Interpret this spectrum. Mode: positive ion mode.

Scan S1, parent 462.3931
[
[444.382, 100%] [C29H50NO2+],
[462.393, 96%] [C29H52NO3+ precursor],
[445.373, 14%],
[427.355, 12%],
[203.107, 11%] [C13H15O2+],
[415.353, 10%],
[341.022, 10%],
[399.362, 9%] [C28H47O+],
[165.093, 7%],
[151.076, 7%] [C9H11O2+],
[166.083, 7%],
[445.110, 5%],
[381.357, 5%],
[157.107, 5%]
]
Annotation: Tentative composition C29H52NO3+. This scan alone may not settle the call. Retention time: 4.2 min.

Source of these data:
Organism: Homo sapiens
Method: positive mode QTOF
Clinical group: healthy control
Material: fasted plasma
Title: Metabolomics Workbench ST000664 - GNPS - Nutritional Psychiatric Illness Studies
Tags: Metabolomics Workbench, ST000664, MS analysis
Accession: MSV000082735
